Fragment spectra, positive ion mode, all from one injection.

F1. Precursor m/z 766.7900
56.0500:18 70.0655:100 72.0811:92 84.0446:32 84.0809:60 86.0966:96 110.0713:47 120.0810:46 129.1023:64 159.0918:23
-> Low-mass fragments fit 159.0918 C10H11N2+, 129.1023 C6H13N2O+, 120.0810 C8H10N+, 110.0713 C5H8N3+, 86.0966 C5H12N+, 84.0809 C5H10N+, 84.0446 C4H6NO+, 72.0811 C4H10N+, 70.0655 C4H8N+, 56.0500 C3H6N+. Observed at 4.4 min.

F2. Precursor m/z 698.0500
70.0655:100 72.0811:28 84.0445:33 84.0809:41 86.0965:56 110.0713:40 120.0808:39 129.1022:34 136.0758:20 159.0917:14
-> Low-mass fragments fit 159.0917 C10H11N2+, 136.0758 C8H10NO+, 129.1022 C6H13N2O+, 120.0808 C8H10N+, 110.0713 C5H8N3+, 86.0965 C5H12N+, 84.0809 C5H10N+, 84.0445 C4H6NO+, 72.0811 C4H10N+, 70.0655 C4H8N+. Observed at 4.5 min.

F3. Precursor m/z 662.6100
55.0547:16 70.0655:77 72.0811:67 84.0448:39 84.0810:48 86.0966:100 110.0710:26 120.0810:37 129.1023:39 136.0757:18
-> Low-mass fragments fit 136.0757 C8H10NO+, 129.1023 C6H13N2O+, 120.0810 C8H10N+, 110.0710 C5H8N3+, 86.0966 C5H12N+, 84.0810 C5H10N+, 84.0448 C4H6NO+, 72.0811 C4H10N+, 70.0655 C4H8N+, 55.0547 C4H7+. Observed at 4.6 min.

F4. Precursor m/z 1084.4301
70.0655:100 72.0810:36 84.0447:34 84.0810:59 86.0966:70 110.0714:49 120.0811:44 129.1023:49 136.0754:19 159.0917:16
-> Low-mass fragments fit 159.0917 C10H11N2+, 129.1023 C6H13N2O+, 120.0811 C8H10N+, 110.0714 C5H8N3+, 86.0966 C5H12N+, 84.0810 C5H10N+, 84.0447 C4H6NO+, 72.0810 C4H10N+, 70.0655 C4H8N+. Observed at 4.6 min.

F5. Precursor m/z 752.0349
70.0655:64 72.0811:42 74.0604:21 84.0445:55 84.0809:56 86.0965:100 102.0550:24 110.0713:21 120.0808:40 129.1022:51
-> Low-mass fragments fit 120.0808 C8H10N+, 110.0713 C5H8N3+, 102.0550 C4H8NO2+, 86.0965 C5H12N+, 84.0809 C5H10N+, 84.0445 C4H6NO+, 74.0604 C3H8NO+, 72.0811 C4H10N+, 70.0655 C4H8N+. Observed at 4.8 min.

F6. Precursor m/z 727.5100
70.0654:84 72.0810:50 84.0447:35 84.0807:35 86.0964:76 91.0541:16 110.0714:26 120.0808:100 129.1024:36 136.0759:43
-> Tentative formulas, best first: C39H71N2O10+ 0.37. Low-mass fragments fit 136.0759 C8H10NO+, 129.1024 C6H13N2O+, 120.0808 C8H10N+, 110.0714 C5H8N3+, 91.0541 C7H7+, 86.0964 C5H12N+, 84.0807 C5H10N+, 84.0447 C4H6NO+, 72.0810 C4H10N+, 70.0654 C4H8N+. Observed at 5.0 min.

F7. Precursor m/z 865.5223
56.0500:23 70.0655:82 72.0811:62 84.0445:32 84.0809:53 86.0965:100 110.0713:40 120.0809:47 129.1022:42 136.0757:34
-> Low-mass fragments fit 136.0757 C8H10NO+, 129.1022 C6H13N2O+, 120.0809 C8H10N+, 110.0713 C5H8N3+, 86.0965 C5H12N+, 84.0809 C5H10N+, 84.0445 C4H6NO+, 72.0811 C4H10N+, 70.0655 C4H8N+, 56.0500 C3H6N+. Observed at 5.1 min.

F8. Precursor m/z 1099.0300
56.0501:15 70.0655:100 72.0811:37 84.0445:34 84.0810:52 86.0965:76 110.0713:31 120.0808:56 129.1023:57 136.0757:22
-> Low-mass fragments fit 136.0757 C8H10NO+, 129.1023 C6H13N2O+, 120.0808 C8H10N+, 110.0713 C5H8N3+, 86.0965 C5H12N+, 84.0810 C5H10N+, 84.0445 C4H6NO+, 72.0811 C4H10N+, 70.0655 C4H8N+, 56.0501 C3H6N+. Observed at 5.1 min.

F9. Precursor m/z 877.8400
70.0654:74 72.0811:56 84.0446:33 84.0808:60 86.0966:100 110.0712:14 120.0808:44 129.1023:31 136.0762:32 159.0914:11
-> Low-mass fragments fit 159.0914 C10H11N2+, 136.0762 C8H10NO+, 129.1023 C6H13N2O+, 120.0808 C8H10N+, 110.0712 C5H8N3+, 86.0966 C5H12N+, 84.0808 C5H10N+, 84.0446 C4H6NO+, 72.0811 C4H10N+, 70.0654 C4H8N+. Observed at 5.9 min.

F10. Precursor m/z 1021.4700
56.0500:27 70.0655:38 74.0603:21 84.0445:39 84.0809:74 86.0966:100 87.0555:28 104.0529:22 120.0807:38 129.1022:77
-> Low-mass fragments fit 120.0807 C8H10N+, 87.0555 C3H7N2O+, 86.0966 C5H12N+, 84.0809 C5H10N+, 84.0445 C4H6NO+, 74.0603 C3H8NO+, 70.0655 C4H8N+, 56.0500 C3H6N+. Observed at 12.0 min.

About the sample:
Source: Mus musculus
MS platform: Q Exactive
Method: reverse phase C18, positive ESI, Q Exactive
Extract: methanol-water (1:1)
Title: ABX 3D Mouse Plates 1-16
